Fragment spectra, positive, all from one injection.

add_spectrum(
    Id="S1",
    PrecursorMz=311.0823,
    ions={92.050: (15, "C6H6N+ (*c1ccc(N)cc1)"), 108.045: (30, "C6H6NO+"), 154.062: (9, "C6H8N3O2+ (*Nc1cc(OC)nc(OC)n1)"), 155.068: 6, 156.012: (44, "C6H6NO2S+ (*S(=O)(=O)c1ccc(N)cc1)"), 156.077: (100, "C6H10N3O2+ (*Nc1cc(OC)nc(OC)n1)"), 157.080: 6, 173.059: 8, 218.025: 10, 230.082: 4, 245.105: 11, 311.082: (26, "precursor")}
)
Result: [M+H]+ of C12H14N4O4S, probably Sulfadimethoxine, COc1cc(NS(=O)(=O)c2ccc(N)cc2)nc(OC)n1. Confidence 0.79. RT = 4.4 min.
Candidates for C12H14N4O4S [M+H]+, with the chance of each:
Sulfadimethoxine, COc1cc(NS(=O)(=O)c2ccc(N)cc2)nc(OC)n1: 0.79
sulphamoprine, COc1cc(OC)nc(NS(=O)(=O)c2ccc(N)cc2)n1: 0.09
Sulfadoxine, COc1ncnc(NS(=O)(=O)c2ccc(N)cc2)c1OC: 0.05
other: 0.07

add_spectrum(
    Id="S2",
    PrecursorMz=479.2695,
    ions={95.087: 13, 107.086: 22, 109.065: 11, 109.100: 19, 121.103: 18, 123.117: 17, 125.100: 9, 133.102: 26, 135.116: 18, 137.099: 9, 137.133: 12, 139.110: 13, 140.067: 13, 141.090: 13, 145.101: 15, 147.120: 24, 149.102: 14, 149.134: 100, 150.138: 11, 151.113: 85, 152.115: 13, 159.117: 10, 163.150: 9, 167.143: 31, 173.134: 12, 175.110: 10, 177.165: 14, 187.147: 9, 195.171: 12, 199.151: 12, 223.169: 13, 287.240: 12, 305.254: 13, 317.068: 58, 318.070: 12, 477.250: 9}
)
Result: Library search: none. Formula: undetermined. Low-mass fragments fit 167.143 C11H19O+, 159.117 C12H15+, 145.101 C11H13+, 137.133 C10H17+, 133.102 C10H13+, 123.117 C9H15+, 109.065 C7H9O+, 107.086 C8H11+. RT = 4.4 min

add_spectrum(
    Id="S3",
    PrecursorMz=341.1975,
    ions={93.070: (22, "C7H9+"), 105.071: (36, "C8H9+"), 107.087: (28, "C8H11+"), 111.045: (43, "C6H7O2+"), 123.080: (32, "C8H11O+"), 129.070: (22, "C10H9+"), 131.085: (19, "C10H11+"), 133.066: 33, 135.081: (47, "C9H11O+"), 135.116: (22, "C10H15+"), 141.054: (24, "C7H9O3+"), 145.066: (20, "C10H9O+"), 145.099: 22, 147.080: (38, "C10H11O+"), 149.096: (19, "C10H13O+"), 151.076: (36, "C9H11O2+"), 153.056: 27, 153.091: (34, "C9H13O2+"), 153.129: 35, 159.082: 19, 161.061: (72, "C10H9O2+"), 161.097: (21, "C11H13O+"), 163.112: (29, "C11H15O+"), 173.096: (19, "C12H13O+"), 179.070: (100, "C10H11O3+"), 181.124: 52, 189.091: 21, 191.107: (26, "C12H15O2+"), 197.080: (20, "C10H13O4+"), 209.131: (25, "C16H17+"), 223.151: 21, 241.158: (24, "C17H21O+"), 243.138: (29, "C16H19O2+"), 269.154: (63, "C18H21O2+"), 287.165: (77, "C18H23O3+"), 305.175: (33, "C18H25O4+")}
)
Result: Tentative composition C18H29O6+. This spectrum alone may not be enough to confirm it. Confidence 0.55. RT = 4.3 min

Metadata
Source given for the study: food metagenome
Mass spectrometer: maXis
Preparation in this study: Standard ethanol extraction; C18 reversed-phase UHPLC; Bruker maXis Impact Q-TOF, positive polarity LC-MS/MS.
Treatment: cooked
Method: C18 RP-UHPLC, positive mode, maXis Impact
Extract: ethanol
Data set: GFOP - Food - Plate12 fruit vegetable
Tags: Global FoodOmics, food, fruit, vegetable, GFOP, metabolome
